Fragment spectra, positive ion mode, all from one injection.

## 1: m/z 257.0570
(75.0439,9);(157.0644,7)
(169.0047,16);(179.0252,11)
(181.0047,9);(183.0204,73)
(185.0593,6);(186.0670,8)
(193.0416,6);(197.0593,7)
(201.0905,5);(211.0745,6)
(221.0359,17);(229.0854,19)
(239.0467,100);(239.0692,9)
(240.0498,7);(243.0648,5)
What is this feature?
C12H14ClO4+; most likely C12H13ClO4 as [M+H]+. No structure assigned. Observed at 3.9 min.
Assigned peaks: 239.0467 = C12H12ClO3+ (loss of H2O) | 221.0359 = C12H10ClO2+ (loss of 2 H2O) | 193.0416 = C11H10ClO+ (loss of CH2O2 + H2O) | 185.0593 = C12H9O2+ (loss of H5ClO2) | 183.0204 = C9H8ClO2+ (loss of C3H6O2) | 181.0047 = C9H6ClO2+ (loss of C3H8O2) | 179.0252 = C10H8ClO+ (loss of C2H6O3) | 169.0047 = C8H6ClO2+ (loss of C4H8O2) | 157.0644 = C11H9O+ (loss of CH5ClO3) | 75.0439 = C3H7O2+ (loss of C9H7ClO2)

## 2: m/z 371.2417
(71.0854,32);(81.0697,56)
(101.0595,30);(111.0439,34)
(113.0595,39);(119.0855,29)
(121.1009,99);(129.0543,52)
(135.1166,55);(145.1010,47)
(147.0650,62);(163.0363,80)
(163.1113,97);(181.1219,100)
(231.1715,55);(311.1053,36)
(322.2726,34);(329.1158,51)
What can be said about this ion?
Tentative composition C20H35O6+. Observed at 5.6 min.
Assigned peaks: 181.1219 = C11H17O2+ (loss of C9H18O4) | 163.1113 = C11H15O+ | 147.0650 = C6H11O4+ | 145.1010 = C11H13+ | 135.1166 = C10H15+ | 129.0543 = C6H9O3+ | 121.1009 = C9H13+ | 119.0855 = C9H11+ | 113.0595 = C6H9O2+ | 111.0439 = C6H7O2+ | 101.0595 = C5H9O2+ | 81.0697 = C6H9+ | 71.0854 = C5H11+

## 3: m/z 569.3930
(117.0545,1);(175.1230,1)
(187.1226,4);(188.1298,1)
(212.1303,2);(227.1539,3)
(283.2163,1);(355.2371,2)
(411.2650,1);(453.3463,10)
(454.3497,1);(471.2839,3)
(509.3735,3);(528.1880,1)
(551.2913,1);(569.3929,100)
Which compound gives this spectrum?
Tentative composition C34H53N2O5+. Observed at 6.3 min.
Assigned peaks: 569.3929 = C34H53N2O5+ precursor | 509.3735 = C32H49N2O3+ (loss of C2H4O2) | 471.2839 = C27H39N2O5+ (loss of C7H14) | 453.3463 = C29H45N2O2+ (loss of C5H8O3) | 355.2371 = C22H31N2O2+ | 283.2163 = C19H27N2+ | 227.1539 = C15H19N2+ | 212.1303 = C14H16N2+• | 187.1226 = C12H15N2+ | 175.1230 = C11H15N2+ | 117.0545 = C5H9O3+

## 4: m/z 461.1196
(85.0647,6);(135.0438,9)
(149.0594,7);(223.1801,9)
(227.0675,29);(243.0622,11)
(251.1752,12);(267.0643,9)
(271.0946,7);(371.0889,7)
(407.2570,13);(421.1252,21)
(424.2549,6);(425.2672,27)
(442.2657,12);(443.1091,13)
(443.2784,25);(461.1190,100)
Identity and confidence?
Tentative composition C24H22NaO8+. Observed at 4.0 min.
Assigned peaks: 461.1190 = C24H22NaO8+ precursor | 443.1091 = C24H20NaO7+ (loss of H2O) | 371.0889 = C21H16NaO5+ (loss of C3H6O3) | 267.0643 = C16H11O4+ (loss of C8H11NaO4) | 243.0622 = C12H12NaO4+ | 227.0675 = C12H12NaO3+ | 149.0594 = C9H9O2+ | 135.0438 = C8H7O2+ | 85.0647 = C5H9O+

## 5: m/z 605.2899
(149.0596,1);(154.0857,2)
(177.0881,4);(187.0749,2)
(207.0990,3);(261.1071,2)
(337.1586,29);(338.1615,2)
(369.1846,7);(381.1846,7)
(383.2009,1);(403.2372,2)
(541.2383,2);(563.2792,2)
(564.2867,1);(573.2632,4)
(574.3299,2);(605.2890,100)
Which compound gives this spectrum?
Neutral losses: CH4O to 573.2632. By mass alone: 154.0857 C8H12NO2+. Observed at 4.7 min.

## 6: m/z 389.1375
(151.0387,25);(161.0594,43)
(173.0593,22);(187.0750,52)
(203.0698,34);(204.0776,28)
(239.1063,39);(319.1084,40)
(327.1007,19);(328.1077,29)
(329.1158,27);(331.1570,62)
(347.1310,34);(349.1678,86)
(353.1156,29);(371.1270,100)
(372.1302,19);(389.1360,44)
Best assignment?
C24H21O5+; most likely C24H20O5 as [M+H]+. No structure assigned. Observed at 4.9 min.
Assigned peaks: 389.1360 = C24H21O5+ precursor | 371.1270 = C24H19O4+ (loss of H2O) | 353.1156 = C24H17O3+ (loss of 2 H2O) | 329.1158 = C22H17O3+ (loss of C2H4O2) | 328.1077 = C22H16O3+• | 327.1007 = C22H15O3+ (loss of C2H6O2) | 239.1063 = C16H15O2+ (loss of C8H6O3) | 204.0776 = C12H12O3+• | 203.0698 = C12H11O3+ (loss of C12H10O2) | 187.0750 = C12H11O2+ | 173.0593 = C11H9O2+ | 161.0594 = C10H9O2+ | 151.0387 = C8H7O3+

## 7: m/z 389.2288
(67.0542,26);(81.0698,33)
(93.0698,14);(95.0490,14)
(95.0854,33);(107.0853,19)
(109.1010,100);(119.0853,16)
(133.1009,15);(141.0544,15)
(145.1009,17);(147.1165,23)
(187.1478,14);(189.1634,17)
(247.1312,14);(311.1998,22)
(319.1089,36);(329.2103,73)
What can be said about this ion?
Tentative composition C21H34NaO5+. Another ion of the same compound would help confirm this. Observed at 6.3 min.
Assigned peaks: 329.2103 = C21H29O3+ (loss of H5NaO2) | 311.1998 = C21H27O2+ (loss of H7NaO3) | 189.1634 = C14H21+ | 187.1478 = C14H19+ | 147.1165 = C11H15+ | 145.1009 = C11H13+ | 141.0544 = C7H9O3+ | 133.1009 = C10H13+ | 119.0853 = C9H11+ | 109.1010 = C8H13+ | 107.0853 = C8H11+ | 95.0854 = C7H11+ | 95.0490 = C6H7O+ | 93.0698 = C7H9+ | 81.0698 = C6H9+ | 67.0542 = C5H7+

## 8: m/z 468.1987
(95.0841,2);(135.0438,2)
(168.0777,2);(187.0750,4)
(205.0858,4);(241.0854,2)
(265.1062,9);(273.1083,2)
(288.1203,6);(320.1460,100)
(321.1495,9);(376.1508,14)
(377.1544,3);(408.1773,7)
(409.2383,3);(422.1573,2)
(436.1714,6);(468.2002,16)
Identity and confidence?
Tentative composition C24H31NNaO7+. Another ion of the same compound would help confirm this. Observed at 5.4 min.
Assigned peaks: 468.2002 = C24H31NNaO7+ precursor | 436.1714 = C23H27NNaO6+ (loss of CH4O) | 408.1773 = C22H27NNaO5+ (loss of C2H4O2) | 376.1508 = C21H23NNaO4+ (loss of C3H8O3) | 320.1460 = C15H23NNaO5+ (loss of C9H8O2) | 288.1203 = C14H19NNaO4+ (loss of C10H12O3) | 265.1062 = C14H17O5+ | 205.0858 = C12H13O3+ | 187.0750 = C12H11O2+

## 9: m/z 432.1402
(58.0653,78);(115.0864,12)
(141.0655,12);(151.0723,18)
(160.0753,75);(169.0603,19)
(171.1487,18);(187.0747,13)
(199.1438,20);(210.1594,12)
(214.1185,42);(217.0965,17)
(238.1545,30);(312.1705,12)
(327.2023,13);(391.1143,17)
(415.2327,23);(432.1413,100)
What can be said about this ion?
Tentative formulas, best first: C21H26N3O3S2+, score 0.53. If right, neutral C21H25N3O3S2, [M+H]+. Under C21H26N3O3S2+: fragments: 391.1143 C19H23N2O3S2+, 312.1705 C18H22N3O2+, 238.1545 C12H20N3O2+, 217.0965 C12H13N2O2+, 214.1185 C9H16N3O3+, 210.1594 C11H20N3O+, 199.1438 C10H19N2O2+, 187.0747 C12H11O2+, 171.1487 C9H19N2O+, 169.0603 C7H9N2O3+, 160.0753 C10H10NO+, 141.0655 C6H9N2O2+, 115.0864 C5H11N2O+, 58.0653 C3H8N+. Observed at 4.1 min.

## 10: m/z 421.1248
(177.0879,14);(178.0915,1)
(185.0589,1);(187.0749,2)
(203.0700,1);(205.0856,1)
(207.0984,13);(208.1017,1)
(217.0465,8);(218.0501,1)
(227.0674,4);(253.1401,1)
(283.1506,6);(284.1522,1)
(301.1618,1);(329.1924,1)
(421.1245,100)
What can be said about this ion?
Tentative composition C22H22NaO7+. Observed at 4.5 min.
Assigned peaks: 421.1245 = C22H22NaO7+ precursor | 227.0674 = C12H12NaO3+ (loss of C10H10O4) | 217.0465 = C10H10NaO4+ | 207.0984 = C10H16NaO3+ | 205.0856 = C12H13O3+ | 203.0700 = C12H11O3+ | 187.0749 = C12H11O2+ | 185.0589 = C12H9O2+ | 177.0879 = C9H14NaO2+

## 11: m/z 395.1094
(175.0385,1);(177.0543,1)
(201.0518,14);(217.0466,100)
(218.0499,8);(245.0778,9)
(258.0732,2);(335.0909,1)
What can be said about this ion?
Tentative composition C20H20NaO7+. Observed at 4.0 min.
Assigned peaks: 245.0778 = C12H14NaO4+ (loss of C8H6O3) | 217.0466 = C10H10NaO4+ (loss of C10H10O3) | 201.0518 = C10H10NaO3+ (loss of C10H10O4)

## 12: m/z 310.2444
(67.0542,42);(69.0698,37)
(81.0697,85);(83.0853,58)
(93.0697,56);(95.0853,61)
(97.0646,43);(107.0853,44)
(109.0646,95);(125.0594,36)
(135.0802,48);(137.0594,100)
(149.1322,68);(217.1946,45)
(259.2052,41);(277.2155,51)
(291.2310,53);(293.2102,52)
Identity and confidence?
By mass alone: 109.0646 C7H9O+, 107.0853 C8H11+, 97.0646 C6H9O+, 95.0853 C7H11+, 93.0697 C7H9+, 83.0853 C6H11+, 81.0697 C6H9+, 69.0698 C5H9+, 67.0542 C5H7+. Observed at 6.7 min.

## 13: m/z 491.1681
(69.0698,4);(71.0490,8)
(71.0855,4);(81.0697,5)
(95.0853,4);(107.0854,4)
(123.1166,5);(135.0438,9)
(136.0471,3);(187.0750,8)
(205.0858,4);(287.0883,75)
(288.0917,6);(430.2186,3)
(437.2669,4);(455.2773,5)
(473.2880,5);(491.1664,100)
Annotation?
By mass alone: 123.1166 C9H15+, 107.0854 C8H11+, 95.0853 C7H11+, 81.0697 C6H9+, 71.0490 C4H7O+, 69.0698 C5H9+. Observed at 5.5 min.

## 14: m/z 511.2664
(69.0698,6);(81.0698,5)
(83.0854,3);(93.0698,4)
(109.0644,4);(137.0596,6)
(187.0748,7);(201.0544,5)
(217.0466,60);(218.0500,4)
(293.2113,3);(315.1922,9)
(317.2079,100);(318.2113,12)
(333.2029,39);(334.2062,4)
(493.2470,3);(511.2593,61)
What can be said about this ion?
By mass alone: 137.0596 C8H9O2+, 69.0698 C5H9+. Observed at 6.4 min.

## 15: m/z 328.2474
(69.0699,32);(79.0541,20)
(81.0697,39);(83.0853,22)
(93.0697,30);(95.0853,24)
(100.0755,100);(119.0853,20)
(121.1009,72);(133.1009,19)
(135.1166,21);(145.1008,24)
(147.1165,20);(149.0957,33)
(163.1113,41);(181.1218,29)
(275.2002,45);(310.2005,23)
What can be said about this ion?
Tentative composition C18H34NO4+. Observed at 4.9 min.
Assigned peaks: 275.2002 = C18H27O2+ (loss of 2 H2O + NH3) | 181.1218 = C11H17O2+ (loss of C7H17NO2) | 163.1113 = C11H15O+ (loss of C7H19NO3) | 149.0957 = C10H13O+ (loss of C8H21NO3) | 147.1165 = C11H15+ (loss of C7H19NO4) | 145.1008 = C11H13+ (loss of C7H21NO4) | 135.1166 = C10H15+ (loss of C8H19NO4) | 133.1009 = C10H13+ (loss of C8H21NO4) | 121.1009 = C9H13+ | 119.0853 = C9H11+ | 100.0755 = C5H10NO+ | 95.0853 = C7H11+ | 93.0697 = C7H9+ | 83.0853 = C6H11+ | 81.0697 = C6H9+ | 79.0541 = C6H7+ | 69.0699 = C5H9+

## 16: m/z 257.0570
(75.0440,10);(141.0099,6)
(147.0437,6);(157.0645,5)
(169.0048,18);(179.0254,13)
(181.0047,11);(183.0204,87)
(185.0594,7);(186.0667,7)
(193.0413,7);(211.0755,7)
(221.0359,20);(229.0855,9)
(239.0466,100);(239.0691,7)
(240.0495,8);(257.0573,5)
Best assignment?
C12H14ClO4+; most likely C12H13ClO4 as [M+H]+. No structure assigned. Observed at 4.7 min.
Assigned peaks: 257.0573 = C12H14ClO4+ precursor | 239.0466 = C12H12ClO3+ (loss of H2O) | 221.0359 = C12H10ClO2+ (loss of 2 H2O) | 193.0413 = C11H10ClO+ (loss of CH2O2 + H2O) | 185.0594 = C12H9O2+ (loss of H5ClO2) | 183.0204 = C9H8ClO2+ (loss of C3H6O2) | 181.0047 = C9H6ClO2+ (loss of C3H8O2) | 179.0254 = C10H8ClO+ (loss of C2H6O3) | 169.0048 = C8H6ClO2+ (loss of C4H8O2) | 157.0645 = C11H9O+ (loss of CH5ClO3) | 147.0437 = C9H7O2+ (loss of C3H7ClO2) | 141.0099 = C7H6ClO+ (loss of C5H8O3) | 75.0440 = C3H7O2+ (loss of C9H7ClO2)

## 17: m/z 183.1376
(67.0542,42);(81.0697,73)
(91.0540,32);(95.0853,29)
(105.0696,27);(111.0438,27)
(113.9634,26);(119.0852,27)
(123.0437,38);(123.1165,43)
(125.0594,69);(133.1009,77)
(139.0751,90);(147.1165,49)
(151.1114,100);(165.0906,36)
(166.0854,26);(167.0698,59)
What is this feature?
C11H19O2+; most likely C11H18O2 as [M+H]+. No structure assigned. Observed at 6.1 min.
Assigned peaks: 151.1114 = C10H15O+ (loss of CH4O) | 147.1165 = C11H15+ (loss of 2 H2O) | 139.0751 = C8H11O2+ (loss of C3H8) | 133.1009 = C10H13+ (loss of CH6O2) | 125.0594 = C7H9O2+ (loss of C4H10) | 123.1165 = C9H15+ (loss of C2H4O2) | 119.0852 = C9H11+ (loss of C2H8O2) | 111.0438 = C6H7O2+ (loss of C5H12) | 105.0696 = C8H9+ (loss of C3H10O2) | 95.0853 = C7H11+ (loss of C4H8O2) | 91.0540 = C7H7+ (loss of C4H12O2) | 81.0697 = C6H9+ (loss of C5H10O2) | 67.0542 = C5H7+ (loss of C6H12O2)

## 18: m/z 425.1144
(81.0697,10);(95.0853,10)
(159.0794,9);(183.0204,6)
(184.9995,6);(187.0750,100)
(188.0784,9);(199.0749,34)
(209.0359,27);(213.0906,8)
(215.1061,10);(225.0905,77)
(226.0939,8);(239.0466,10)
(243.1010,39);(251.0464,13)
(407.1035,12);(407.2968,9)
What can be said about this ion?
Tentative composition C24H22ClO5+. Observed at 6.0 min.
Assigned peaks: 407.1035 = C24H20ClO4+ (loss of H2O) | 251.0464 = C13H12ClO3+ (loss of C11H10O2) | 243.1010 = C15H15O3+ (loss of C9H7ClO2) | 239.0466 = C12H12ClO3+ (loss of C12H10O2) | 225.0905 = C15H13O2+ | 215.1061 = C14H15O2+ | 213.0906 = C14H13O2+ | 209.0359 = C11H10ClO2+ | 199.0749 = C13H11O2+ | 187.0750 = C12H11O2+ | 184.9995 = C8H6ClO3+ | 183.0204 = C9H8ClO2+ | 159.0794 = C11H11O+ | 95.0853 = C7H11+ | 81.0697 = C6H9+

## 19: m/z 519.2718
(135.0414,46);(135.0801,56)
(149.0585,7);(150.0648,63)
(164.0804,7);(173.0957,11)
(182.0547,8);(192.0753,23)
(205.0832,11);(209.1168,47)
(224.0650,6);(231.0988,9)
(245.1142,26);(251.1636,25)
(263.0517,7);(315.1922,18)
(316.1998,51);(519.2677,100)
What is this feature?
By mass alone: 135.0801 C9H11O+. Observed at 6.8 min.

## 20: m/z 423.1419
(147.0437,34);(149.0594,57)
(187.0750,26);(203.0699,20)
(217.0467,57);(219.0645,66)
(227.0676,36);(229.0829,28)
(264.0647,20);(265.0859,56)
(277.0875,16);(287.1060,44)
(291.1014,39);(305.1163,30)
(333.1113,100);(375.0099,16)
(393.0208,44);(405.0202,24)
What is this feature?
Reads as metal adduct ion. Observed at 3.9 min.

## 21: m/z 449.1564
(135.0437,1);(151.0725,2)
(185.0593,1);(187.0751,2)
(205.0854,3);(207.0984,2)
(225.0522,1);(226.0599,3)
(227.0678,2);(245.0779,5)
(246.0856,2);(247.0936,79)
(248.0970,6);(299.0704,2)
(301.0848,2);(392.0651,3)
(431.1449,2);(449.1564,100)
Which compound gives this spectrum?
Tentative composition C24H26NaO7+. Observed at 3.9 min.
Assigned peaks: 449.1564 = C24H26NaO7+ precursor | 247.0936 = C12H16NaO4+ | 245.0779 = C12H14NaO4+ | 205.0854 = C12H13O3+
Structure candidates for C24H26O7 [M+Na]+, most likely first: CC=C(C)C(=O)OC1c2c(ccc3ccc(=O)oc23)OC(C)(C)C1OC(=O)C(C)=CC 14% | not listed 86%

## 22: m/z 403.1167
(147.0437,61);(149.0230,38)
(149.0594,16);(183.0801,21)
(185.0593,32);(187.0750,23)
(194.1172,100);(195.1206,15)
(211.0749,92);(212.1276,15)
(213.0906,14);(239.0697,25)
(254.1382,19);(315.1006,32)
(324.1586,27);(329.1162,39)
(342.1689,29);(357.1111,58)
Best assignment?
Tentative composition C24H19O6+. Observed at 5.1 min.
Assigned peaks: 357.1111 = C23H17O4+ (loss of CH2O2) | 329.1162 = C22H17O3+ (loss of C2H2O3) | 315.1006 = C21H15O3+ (loss of C3H4O3) | 239.0697 = C15H11O3+ (loss of C9H8O3) | 213.0906 = C14H13O2+ (loss of C10H6O4) | 211.0749 = C14H11O2+ (loss of C10H8O4) | 187.0750 = C12H11O2+ | 185.0593 = C12H9O2+ | 183.0801 = C13H11O+ | 149.0594 = C9H9O2+ | 149.0230 = C8H5O3+ | 147.0437 = C9H7O2+

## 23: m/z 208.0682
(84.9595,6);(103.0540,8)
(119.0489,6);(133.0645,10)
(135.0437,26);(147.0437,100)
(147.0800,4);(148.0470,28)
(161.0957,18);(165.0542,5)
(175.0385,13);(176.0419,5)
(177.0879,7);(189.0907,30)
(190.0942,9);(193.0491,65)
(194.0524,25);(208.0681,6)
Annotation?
Tentative composition C11H11O4+. The selected precursor is its M+1 isotope peak. Observed at 3.9 min.

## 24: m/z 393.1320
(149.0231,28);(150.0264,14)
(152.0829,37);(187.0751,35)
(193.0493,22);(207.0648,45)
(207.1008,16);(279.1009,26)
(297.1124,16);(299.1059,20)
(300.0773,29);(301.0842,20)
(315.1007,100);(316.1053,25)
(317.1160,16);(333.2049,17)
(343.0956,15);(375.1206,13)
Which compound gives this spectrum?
C23H21O6+; most likely C23H20O6 as [M+H]+. No structure assigned. Observed at 5.1 min.
Assigned peaks: 343.0956 = C22H15O4+ (loss of CH6O2) | 317.1160 = C21H17O3+ (loss of C2H4O3) | 315.1007 = C21H15O3+ (loss of C2H6O3) | 300.0773 = C20H12O3+• | 299.1059 = C21H15O2+ (loss of C2H6O4) | 297.1124 = C18H17O4+ (loss of C5H4O2) | 279.1009 = C18H15O3+ (loss of C5H6O3) | 207.1008 = C12H15O3+ (loss of C11H6O3) | 207.0648 = C11H11O4+ (loss of C12H10O2) | 193.0493 = C10H9O4+ | 187.0751 = C12H11O2+ | 152.0829 = C9H12O2+• | 149.0231 = C8H5O3+

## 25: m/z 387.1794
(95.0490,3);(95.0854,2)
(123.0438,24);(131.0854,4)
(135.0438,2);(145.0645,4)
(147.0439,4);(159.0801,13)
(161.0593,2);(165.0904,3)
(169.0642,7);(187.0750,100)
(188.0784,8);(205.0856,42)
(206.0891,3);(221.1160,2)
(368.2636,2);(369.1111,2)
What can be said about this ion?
C22H27O6+; most likely C22H26O6 as [M+H]+. No structure assigned. Observed at 5.3 min.
Assigned peaks: 205.0856 = C12H13O3+ (loss of C10H14O3) | 187.0750 = C12H11O2+ | 169.0642 = C12H9O+ | 159.0801 = C11H11O+ | 145.0645 = C10H9O+ | 131.0854 = C10H11+ | 123.0438 = C7H7O2+

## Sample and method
Source: Alternaria
Acquired on: Q Exactive
Preparation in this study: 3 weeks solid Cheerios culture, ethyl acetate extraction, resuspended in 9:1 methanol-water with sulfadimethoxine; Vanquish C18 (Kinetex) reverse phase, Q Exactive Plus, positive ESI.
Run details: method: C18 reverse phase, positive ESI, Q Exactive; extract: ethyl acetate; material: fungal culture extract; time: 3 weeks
Data set: Chemical and Genetic Fungal Diversity
